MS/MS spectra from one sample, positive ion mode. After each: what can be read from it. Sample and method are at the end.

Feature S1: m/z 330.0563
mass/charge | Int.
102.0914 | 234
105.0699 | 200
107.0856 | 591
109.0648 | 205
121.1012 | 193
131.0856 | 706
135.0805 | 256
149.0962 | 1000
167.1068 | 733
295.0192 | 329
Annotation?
Precursor loses H2O + NH3 to 295.0192. Low-mass fragments fit 121.1012 C9H13+, 109.0648 C7H9O+, 107.0856 C8H11+, 105.0699 C8H9+, 102.0914 C5H12NO+. tR 367 s.

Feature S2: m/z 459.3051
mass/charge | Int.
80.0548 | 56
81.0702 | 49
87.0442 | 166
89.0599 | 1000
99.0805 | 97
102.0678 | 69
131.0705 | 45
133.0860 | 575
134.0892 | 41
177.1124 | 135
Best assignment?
Low-mass fragments fit 133.0860 C6H13O3+, 99.0805 C6H11O+, 89.0599 C4H9O2+, 87.0442 C4H7O2+. Commonly read as 133.0860 (polyethylene glycol unit), 89.0599 (polyethylene glycol unit), though other structures fit. tR 368 s.

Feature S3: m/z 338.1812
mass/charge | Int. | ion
113.0598 | 1000 | C6H9O2+
115.0391 | 417 | C5H7O3+
215.1274 | 101 | C11H19O4+
257.1531 | 28 | 
285.1491 | 36 | 
303.1228 | 34 | 
303.1595 | 52 | 
315.1174 | 68 | 
321.1337 | 57 | 
321.1706 | 66 | 
Annotation?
Likely formula C14H24O8 ([M+NH4]+, ion C14H28NO8+). Likely class: Carboxylic acids and derivatives. This scan alone may not settle the call. tR 368 s.

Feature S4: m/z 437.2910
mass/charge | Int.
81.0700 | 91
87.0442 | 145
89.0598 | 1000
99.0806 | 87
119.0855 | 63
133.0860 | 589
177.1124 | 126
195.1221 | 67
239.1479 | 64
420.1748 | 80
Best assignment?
Candidate ion formulas, none certain: C25H41O6+ 0.15. Low-mass fragments fit 133.0860 C6H13O3+, 119.0855 C9H11+, 99.0806 C6H11O+, 89.0598 C4H9O2+, 87.0442 C4H7O2+, 81.0700 C6H9+. Commonly read as 133.0860 (polyethylene glycol unit), 89.0598 (polyethylene glycol unit), though other structures fit. tR 370 s.

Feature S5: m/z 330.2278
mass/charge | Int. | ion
107.0856 | 701 | C8H11+
131.0857 | 656 | C10H11+
149.0963 | 1000 | C10H13O+
167.1070 | 760 | C10H15O2+
211.0965 | 429 | 
227.1276 | 374 | C12H19O4+
249.1497 | 426 | 
267.1592 | 457 | C15H23O4+
285.1707 | 356 | C15H25O5+
295.1540 | 578 | 
Identity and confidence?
Likely formula C17H28O5 ([M+NH4]+, ion C17H32NO5+). tR 373 s.

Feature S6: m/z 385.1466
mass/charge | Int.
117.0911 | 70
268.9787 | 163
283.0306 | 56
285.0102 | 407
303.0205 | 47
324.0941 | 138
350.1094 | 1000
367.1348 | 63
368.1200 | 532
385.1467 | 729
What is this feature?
Ion formula C16H26NaO9+; adduct and structure open. This scan alone may not settle the call. tR 377 s.

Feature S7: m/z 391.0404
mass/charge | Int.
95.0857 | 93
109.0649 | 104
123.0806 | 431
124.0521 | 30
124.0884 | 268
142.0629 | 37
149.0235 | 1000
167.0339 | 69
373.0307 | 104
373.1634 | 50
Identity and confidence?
Candidate ion formulas, none certain: C12H17NaO11P+ 0.31; C19H16ClO5S+ 0.11. Precursor loses H2O to 373.0307. Low-mass fragments fit 123.0806 C8H11O+, 109.0649 C7H9O+, 95.0857 C7H11+. tR 378 s.

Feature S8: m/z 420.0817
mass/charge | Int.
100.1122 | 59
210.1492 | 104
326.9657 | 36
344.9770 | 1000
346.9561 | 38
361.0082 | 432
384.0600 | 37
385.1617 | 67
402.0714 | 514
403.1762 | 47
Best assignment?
Candidate ion formulas, none certain: C12H24NO11P2+ 0.21; C18H20ClNNaO7+ 0.21. Precursor loses H2O to 402.0714, C3H9N to 361.0082. Low-mass fragments fit 100.1122 C6H14N+. tR 380 s.

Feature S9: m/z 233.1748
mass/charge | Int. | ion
81.0701 | 794 | C6H9+
97.0650 | 437 | C6H9O+
99.0805 | 411 | C6H11O+
115.0755 | 1000 | C6H11O2+
145.1016 | 329 | C11H13+
157.1050 | 366 | 
157.1223 | 614 | C9H17O2+
173.0965 | 465 | 
187.1118 | 545 | 
215.1068 | 503 | 
What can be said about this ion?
Ion formula C12H25O4+; adduct and structure open. This scan alone may not settle the call. tR 385 s.

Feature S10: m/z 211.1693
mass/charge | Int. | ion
95.0492 | 529 | C6H7O+
105.0336 | 567 | 
105.0700 | 442 | C8H9+
107.0856 | 909 | C8H11+
119.0856 | 193 | 
133.1013 | 224 | C10H13+
135.1169 | 319 | C10H15+
149.0598 | 1000 | 
175.1483 | 453 | C13H19+
193.1588 | 250 | C13H21O+
Identity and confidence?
Likely formula C13H22O2 ([M+H]+, ion C13H23O2+). tR 385 s.

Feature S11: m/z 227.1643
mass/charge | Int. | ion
83.0493 | 1000 | C5H7O+
93.0699 | 191 | C7H9+
95.0856 | 180 | C7H11+
100.1121 | 790 | 
101.0598 | 891 | C5H9O2+
109.1013 | 627 | C8H13+
121.1013 | 545 | C9H13+
133.1013 | 282 | C10H13+
173.1326 | 268 | C13H17+
209.1675 | 245 | 
What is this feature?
Likely formula C13H22O3 ([M+H]+, ion C13H23O3+). tR 386 s.

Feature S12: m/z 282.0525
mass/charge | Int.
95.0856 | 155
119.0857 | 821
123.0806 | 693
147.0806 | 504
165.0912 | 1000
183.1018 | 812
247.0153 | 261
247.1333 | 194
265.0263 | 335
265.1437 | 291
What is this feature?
Best ion formula, uncertain: C10H19BrNO3+. What was isolated is the M+2 isotope of that ion. tR 389 s.

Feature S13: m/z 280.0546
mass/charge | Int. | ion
95.0856 | 159 | C7H11+
99.0442 | 137 | C5H7O2+
119.0856 | 875 | C9H11+
123.0805 | 765 | C8H11O+
147.0806 | 498 | C10H11O+
165.0912 | 1000 | 
183.1017 | 766 | 
239.0696 | 170 | 
245.0176 | 292 | C10H14BrO2+
263.0280 | 346 | C10H16BrO3+
What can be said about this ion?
Likely formula C10H15BrO3 ([M+NH4]+, ion C10H19BrNO3+). tR 389 s.

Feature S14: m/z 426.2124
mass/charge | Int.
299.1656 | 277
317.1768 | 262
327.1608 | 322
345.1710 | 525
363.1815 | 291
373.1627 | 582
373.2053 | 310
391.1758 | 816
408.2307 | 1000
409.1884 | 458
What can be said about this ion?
Likely formula C21H28O8 ([M+NH4]+, ion C21H32NO8+). tR 394 s.

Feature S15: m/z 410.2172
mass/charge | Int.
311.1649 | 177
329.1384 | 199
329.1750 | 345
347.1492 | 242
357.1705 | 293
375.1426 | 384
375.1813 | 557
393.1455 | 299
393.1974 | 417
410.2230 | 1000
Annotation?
Precursor loses H2O + NH3 to 375.1813. tR 395 s.

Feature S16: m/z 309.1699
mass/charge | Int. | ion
101.0598 | 1000 | C5H9O2+
102.0632 | 546 | 
107.0856 | 221 | C8H11+
123.0805 | 425 | C8H11O+
145.1014 | 236 | C11H13+
157.1015 | 169 | C12H13+
245.1541 | 484 | C16H21O2+
273.1486 | 557 | C17H21O3+
291.1605 | 302 | 
309.1699 | 403 | C17H25O5+ (precursor)
What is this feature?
Likely formula C17H24O5 ([M+H]+, ion C17H25O5+). tR 395 s.

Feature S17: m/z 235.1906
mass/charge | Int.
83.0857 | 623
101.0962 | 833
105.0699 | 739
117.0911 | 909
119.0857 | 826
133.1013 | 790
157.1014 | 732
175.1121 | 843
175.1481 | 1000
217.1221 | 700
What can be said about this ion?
Low-mass fragments fit 117.0911 C6H13O2+, 101.0962 C6H13O+. tR 396 s.

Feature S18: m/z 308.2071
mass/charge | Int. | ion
97.0651 | 35 | 
101.0599 | 1000 | C5H9O2+
115.0757 | 65 | C6H11O2+
122.0601 | 49 | 
138.0914 | 59 | 
255.1615 | 40 | 
273.1727 | 36 | 
290.2143 | 122 | 
291.1256 | 37 | 
291.1616 | 38 | 
Which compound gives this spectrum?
Best ion formula, uncertain: C14H30NO6+. tR 396 s.

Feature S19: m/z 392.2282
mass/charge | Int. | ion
89.0599 | 318 | C4H9O2+
111.0443 | 228 | C6H7O2+
129.0545 | 327 | C6H9O3+
133.0858 | 180 | C6H13O3+
147.0651 | 193 | C6H11O4+
149.0235 | 1000 | C8H5O3+
150.0268 | 430 | 
201.1122 | 576 | C10H17O4+
357.1685 | 323 | 
375.1814 | 438 | 
Which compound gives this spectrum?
Likely formula C18H30O8 ([M+NH4]+, ion C18H34NO8+). tR 398 s.

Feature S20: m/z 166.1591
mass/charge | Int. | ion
81.0701 | 83 | C6H9+
93.0699 | 116 | C7H9+
96.0808 | 56 | C6H10N+
107.0856 | 92 | C8H11+
120.0814 | 103 | 
121.1011 | 59 | C9H13+
124.0869 | 126 | 
148.0757 | 54 | 
149.1327 | 69 | C11H17+
166.1592 | 1000 | C11H20N+ (precursor)
What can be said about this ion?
Ion formula C11H20N+; adduct and structure open. Possibly formed in the source. tR 402 s.

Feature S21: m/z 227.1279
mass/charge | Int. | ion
93.0700 | 250 | C7H9+
95.0856 | 334 | C7H11+
100.1122 | 765 | 
107.0856 | 287 | C8H11+
121.1012 | 242 | C9H13+
135.1169 | 625 | C10H15+
145.1013 | 329 | C11H13+
163.1119 | 1000 | C11H15O+
181.1224 | 234 | C11H17O2+
227.1279 | 1000 | C12H19O4+ (precursor)
Identity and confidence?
Likely formula C12H18O4 ([M+H]+, ion C12H19O4+). tR 404 s.

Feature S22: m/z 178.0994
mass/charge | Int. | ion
81.0701 | 56 | C6H9+
83.0857 | 435 | C6H11+
86.0602 | 94 | C4H8NO+
97.1012 | 671 | C7H13+
100.0757 | 77 | C5H10NO+
100.1121 | 97 | C6H14N+
107.0855 | 107 | 
125.0962 | 322 | 
142.1227 | 92 | C8H16NO+
178.0994 | 1000 | C8H17ClNO+ (precursor)
Annotation?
Tentatively 8-chlorooctanamide, NC(=O)CCCCCCCCl (C8H16ClNO, [M+H]+). Likely class: Fatty Acyls. tR 404 s.
Structure candidates for C8H16ClNO [M+H]+, most likely first: 8-chlorooctanamide, NC(=O)CCCCCCCCl: 64%; none of these: 36%

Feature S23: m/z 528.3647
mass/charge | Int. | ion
89.0599 | 80 | 
99.0441 | 123 | C5H7O2+
103.0391 | 91 | C4H7O3+
109.1012 | 75 | C8H13+
154.1228 | 1000 | C9H16NO+
170.1178 | 62 | C9H16NO2+
171.1494 | 811 | C9H19N2O+
305.2226 | 139 | C18H29N2O2+
323.2333 | 264 | C18H31N2O3+
341.2440 | 561 | C18H33N2O4+
Identity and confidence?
Likely formula C27H49N3O7 ([M+H]+, ion C27H50N3O7+). This scan alone may not settle the call. tR 404 s.

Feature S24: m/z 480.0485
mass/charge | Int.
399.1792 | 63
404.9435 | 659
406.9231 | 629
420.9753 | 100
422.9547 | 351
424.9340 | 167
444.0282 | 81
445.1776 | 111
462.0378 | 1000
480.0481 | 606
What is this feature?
Precursor loses H2O to 462.0378, C3H9N to 420.9753. tR 407 s.

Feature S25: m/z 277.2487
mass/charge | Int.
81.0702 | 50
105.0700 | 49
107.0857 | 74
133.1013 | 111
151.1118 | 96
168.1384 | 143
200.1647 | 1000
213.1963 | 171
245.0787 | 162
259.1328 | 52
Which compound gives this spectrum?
Candidate ion formulas, none certain: C14H33N2O3+ 0.23. tR 411 s.

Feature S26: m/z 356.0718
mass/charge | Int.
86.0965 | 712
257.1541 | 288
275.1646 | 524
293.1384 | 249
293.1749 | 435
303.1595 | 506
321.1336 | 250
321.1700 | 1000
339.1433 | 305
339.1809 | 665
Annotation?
Low-mass fragments fit 86.0965 C5H12N+. Commonly read as 86.0965 (leucine or isoleucine immonium), though other structures fit. tR 412 s.

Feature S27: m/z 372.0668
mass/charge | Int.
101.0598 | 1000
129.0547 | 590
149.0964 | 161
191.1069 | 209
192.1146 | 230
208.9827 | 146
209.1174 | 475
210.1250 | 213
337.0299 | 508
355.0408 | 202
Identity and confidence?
Candidate ion formulas, none certain: C15H19NO6PS+ 0.51; C16H19ClNO5S+ 0.35. If right, neutral C15H18NO6PS, [M+H]+. Under C15H19NO6PS+: assigned ions: 355.0408 C15H16O6PS+, 337.0299 C15H14O5PS+, 209.1174 C12H17O3+, 191.1069 C12H15O2+, 149.0964 C10H13O+, 129.0547 C6H9O3+, 101.0598 C5H9O2+. Precursor loses NH3 to 355.0408, H2O + NH3 to 337.0299. tR 415 s.

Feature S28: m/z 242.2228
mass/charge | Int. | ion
107.0856 | 22 | C8H11+
140.1183 | 135 | C7H14N3+
147.1169 | 23 | 
154.1340 | 103 | C8H16N3+
161.1327 | 22 | 
189.1275 | 29 | 
207.1380 | 81 | 
210.1966 | 34 | C12H24N3+
225.1481 | 48 | 
242.2229 | 1000 | C13H28N3O+ (precursor)
Which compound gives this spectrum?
Likely formula C13H27N3O ([M+H]+, ion C13H28N3O+). This scan alone may not settle the call. tR 415 s.

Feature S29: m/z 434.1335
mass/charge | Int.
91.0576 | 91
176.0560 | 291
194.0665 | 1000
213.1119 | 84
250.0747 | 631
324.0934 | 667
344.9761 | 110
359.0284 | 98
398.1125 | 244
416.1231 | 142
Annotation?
Precursor loses H2O to 416.1231, 2 H2O to 398.1125. tR 416 s.

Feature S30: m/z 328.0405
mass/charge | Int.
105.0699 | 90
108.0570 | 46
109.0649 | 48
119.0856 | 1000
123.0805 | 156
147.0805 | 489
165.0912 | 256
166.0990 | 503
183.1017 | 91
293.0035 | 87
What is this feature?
Candidate ion formulas, none certain: C14H15ClNO4S+ 0.42. Low-mass fragments fit 123.0805 C8H11O+, 119.0856 C9H11+, 105.0699 C8H9+. tR 419 s.

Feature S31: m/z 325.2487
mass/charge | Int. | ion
121.1012 | 296 | C9H13+
133.1013 | 302 | C10H13+
147.1169 | 302 | C11H15+
175.1118 | 301 | C12H15O+
237.1645 | 272 | 
255.1745 | 642 | 
272.2010 | 518 | C18H26NO+
273.1851 | 1000 | 
290.2116 | 727 | C18H28NO2+
325.2492 | 407 | C18H33N2O3+ (precursor)
Best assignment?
Likely formula C18H32N2O3 ([M+H]+, ion C18H33N2O3+). This scan alone may not settle the call. tR 420 s.

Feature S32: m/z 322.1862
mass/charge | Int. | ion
101.0599 | 123 | C5H9O2+
113.0598 | 121 | C6H9O2+
115.0756 | 146 | C6H11O2+
157.0497 | 1000 | C7H9O4+
157.0865 | 122 | C8H13O3+
203.0913 | 205 | C9H15O5+
287.1341 | 123 | 
289.9674 | 165 | 
305.1389 | 230 | 
305.1751 | 166 | 
What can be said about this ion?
Likely formula C14H24O7 ([M+NH4]+, ion C14H28NO7+). tR 422 s.

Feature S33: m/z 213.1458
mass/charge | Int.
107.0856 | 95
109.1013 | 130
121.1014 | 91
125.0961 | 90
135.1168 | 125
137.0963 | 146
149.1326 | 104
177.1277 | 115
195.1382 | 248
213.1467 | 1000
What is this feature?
Low-mass fragments fit 137.0963 C9H13O+. tR 423 s.

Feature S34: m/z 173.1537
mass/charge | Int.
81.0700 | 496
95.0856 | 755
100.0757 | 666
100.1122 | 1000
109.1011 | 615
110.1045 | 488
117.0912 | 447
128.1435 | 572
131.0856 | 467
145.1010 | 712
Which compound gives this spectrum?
Precursor loses C4H8 to 117.0912. Low-mass fragments fit 128.1435 C8H18N+, 117.0912 C6H13O2+, 100.1122 C6H14N+, 100.0757 C5H10NO+. tR 424 s.

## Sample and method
Source given for the study: environmental samples
Instrument: Q Exactive
Study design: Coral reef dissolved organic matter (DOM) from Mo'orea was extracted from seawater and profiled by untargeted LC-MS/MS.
Method: Q Exactive LC-MS/MS, PPL extract
Material: seawater DOM (PPL extract)
Setting: coral reef, Mo'orea
Data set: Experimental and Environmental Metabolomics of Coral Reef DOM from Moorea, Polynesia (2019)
